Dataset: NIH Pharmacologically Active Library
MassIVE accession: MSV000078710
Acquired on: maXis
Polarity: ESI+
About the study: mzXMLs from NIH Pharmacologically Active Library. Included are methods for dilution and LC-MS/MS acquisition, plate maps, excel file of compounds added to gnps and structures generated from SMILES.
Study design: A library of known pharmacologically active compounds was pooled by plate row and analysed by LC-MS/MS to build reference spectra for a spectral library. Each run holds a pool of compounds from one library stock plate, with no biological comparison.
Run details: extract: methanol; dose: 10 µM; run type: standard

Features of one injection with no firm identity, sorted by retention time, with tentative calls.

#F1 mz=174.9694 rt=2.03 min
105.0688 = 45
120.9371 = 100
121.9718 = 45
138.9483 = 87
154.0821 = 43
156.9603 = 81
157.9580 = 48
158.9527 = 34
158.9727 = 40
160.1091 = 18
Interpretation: Reads as inorganic or metal-containing ion. A better scan would help confirm this.

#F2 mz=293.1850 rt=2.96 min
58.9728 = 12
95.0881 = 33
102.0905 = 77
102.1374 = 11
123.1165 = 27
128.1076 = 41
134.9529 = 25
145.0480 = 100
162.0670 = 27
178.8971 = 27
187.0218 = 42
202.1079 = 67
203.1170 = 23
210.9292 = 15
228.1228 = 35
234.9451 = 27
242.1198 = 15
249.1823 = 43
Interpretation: Ion formula probably C16H25N2O3+. A better scan would help confirm this. Much of the strong signal is not assigned to this ion.

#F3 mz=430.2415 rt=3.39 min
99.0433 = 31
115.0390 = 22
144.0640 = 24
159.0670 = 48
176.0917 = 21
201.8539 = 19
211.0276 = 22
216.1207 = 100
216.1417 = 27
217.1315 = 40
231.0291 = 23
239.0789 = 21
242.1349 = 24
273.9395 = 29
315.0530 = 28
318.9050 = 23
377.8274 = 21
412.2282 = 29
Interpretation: [M+H]+ of C21H35NO8, probably COC(=O)CCC(=O)OCCN1C(C)(C)CC(OC(=O)CCC(=O)OC)CC1(C)C. A better scan would help confirm this.
Possible structures for C21H35NO8 [M+H]+ (probability): COC(=O)CCC(=O)OCCN1C(C)(C)CC(OC(=O)CCC(=O)OC)CC1(C)C 70%; not listed 30%
Annotated peaks: 99.0433 = C5H7O2+; 115.0390 = C5H7O3+; 144.0640 = C6H10NO3+; 176.0917 = C7H14NO4+; 216.1207 = C10H18NO4+; 231.0291 = C12H7O5+ (loss of C9H29NO3); 412.2282 = C21H34NO7+ (loss of H2O)

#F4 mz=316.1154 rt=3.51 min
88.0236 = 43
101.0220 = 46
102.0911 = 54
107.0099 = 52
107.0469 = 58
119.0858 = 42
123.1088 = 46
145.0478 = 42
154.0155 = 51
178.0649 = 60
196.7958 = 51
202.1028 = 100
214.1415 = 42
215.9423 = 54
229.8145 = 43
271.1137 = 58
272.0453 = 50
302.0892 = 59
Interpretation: Composition C19H19NNaS+; not identified further. This ion alone may not settle the call. Much of the strong signal is not assigned to this ion.

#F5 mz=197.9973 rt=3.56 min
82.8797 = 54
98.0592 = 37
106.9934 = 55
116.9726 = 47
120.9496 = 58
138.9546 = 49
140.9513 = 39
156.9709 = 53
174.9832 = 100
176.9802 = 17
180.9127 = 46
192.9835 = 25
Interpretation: Ion formula probably C6H4N3O3S+. This ion alone may not settle the call. Much of the strong signal is not assigned to this ion.

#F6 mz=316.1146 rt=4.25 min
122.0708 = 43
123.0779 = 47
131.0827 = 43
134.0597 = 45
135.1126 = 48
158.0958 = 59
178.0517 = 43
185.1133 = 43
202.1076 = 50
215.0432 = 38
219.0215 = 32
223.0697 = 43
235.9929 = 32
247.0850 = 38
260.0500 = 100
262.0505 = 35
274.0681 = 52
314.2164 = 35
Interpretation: Ion formula probably C19H19NNaS+. This ion alone may not settle the call. Much of the strong signal is not assigned to this ion.

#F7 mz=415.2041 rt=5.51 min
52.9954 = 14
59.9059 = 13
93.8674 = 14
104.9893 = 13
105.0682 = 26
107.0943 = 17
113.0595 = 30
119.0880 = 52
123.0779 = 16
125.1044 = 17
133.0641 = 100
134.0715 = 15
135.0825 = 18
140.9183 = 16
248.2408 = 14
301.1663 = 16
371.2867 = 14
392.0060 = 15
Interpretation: Ion formula probably C26H27N2O3+. A better scan would help confirm this. Much of the strong signal is not assigned to this ion.

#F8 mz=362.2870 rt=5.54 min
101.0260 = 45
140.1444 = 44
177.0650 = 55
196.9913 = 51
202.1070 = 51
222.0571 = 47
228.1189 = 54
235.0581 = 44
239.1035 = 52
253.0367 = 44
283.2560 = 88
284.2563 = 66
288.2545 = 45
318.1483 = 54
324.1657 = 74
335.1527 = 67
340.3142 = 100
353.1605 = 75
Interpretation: Ion formula probably C19H40NO5+. A better scan would help confirm this. Much of the strong signal is not assigned to this ion.

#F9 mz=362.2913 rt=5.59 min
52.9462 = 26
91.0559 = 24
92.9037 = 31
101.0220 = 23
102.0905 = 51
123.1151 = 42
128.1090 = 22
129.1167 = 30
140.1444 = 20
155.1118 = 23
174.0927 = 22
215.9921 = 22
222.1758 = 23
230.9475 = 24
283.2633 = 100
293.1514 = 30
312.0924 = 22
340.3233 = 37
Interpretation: Ion formula probably C19H40NO5+. A better scan would help confirm this. Much of the strong signal is not assigned to this ion.

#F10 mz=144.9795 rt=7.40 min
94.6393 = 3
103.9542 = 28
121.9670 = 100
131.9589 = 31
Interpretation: Reads as inorganic or metal-containing ion.

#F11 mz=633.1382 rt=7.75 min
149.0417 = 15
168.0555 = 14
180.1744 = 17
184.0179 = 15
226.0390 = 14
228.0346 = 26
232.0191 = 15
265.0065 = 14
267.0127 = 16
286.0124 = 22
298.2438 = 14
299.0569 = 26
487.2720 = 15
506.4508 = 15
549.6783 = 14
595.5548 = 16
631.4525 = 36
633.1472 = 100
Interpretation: Ion formula probably C27H30NaO16+. This ion alone may not settle the call.

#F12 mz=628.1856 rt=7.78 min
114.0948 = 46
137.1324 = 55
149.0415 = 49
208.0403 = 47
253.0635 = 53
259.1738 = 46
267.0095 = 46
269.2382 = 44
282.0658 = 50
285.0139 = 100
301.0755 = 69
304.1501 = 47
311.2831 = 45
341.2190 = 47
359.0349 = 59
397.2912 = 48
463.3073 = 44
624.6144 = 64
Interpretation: Ion formula probably C27H34NO16+.

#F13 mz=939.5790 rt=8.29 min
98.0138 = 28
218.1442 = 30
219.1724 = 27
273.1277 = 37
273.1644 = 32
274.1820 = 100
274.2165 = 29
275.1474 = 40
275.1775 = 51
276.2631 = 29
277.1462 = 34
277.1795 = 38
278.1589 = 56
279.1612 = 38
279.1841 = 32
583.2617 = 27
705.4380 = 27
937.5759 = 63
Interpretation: Ion formula probably C56H86NaO6P2+. This ion alone may not settle the call.

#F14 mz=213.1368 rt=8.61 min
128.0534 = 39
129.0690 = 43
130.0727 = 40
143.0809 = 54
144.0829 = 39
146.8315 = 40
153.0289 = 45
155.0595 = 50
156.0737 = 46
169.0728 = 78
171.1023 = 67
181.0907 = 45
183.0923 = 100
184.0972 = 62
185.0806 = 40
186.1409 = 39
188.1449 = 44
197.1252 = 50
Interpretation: Ion formula probably C14H17N2+. A better scan would help confirm this. Much of the strong signal is not assigned to this ion.

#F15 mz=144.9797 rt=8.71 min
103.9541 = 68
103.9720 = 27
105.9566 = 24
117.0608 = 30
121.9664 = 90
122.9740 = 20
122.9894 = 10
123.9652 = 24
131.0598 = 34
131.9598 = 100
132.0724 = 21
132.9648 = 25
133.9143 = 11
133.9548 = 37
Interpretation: Reads as inorganic or metal-containing ion.
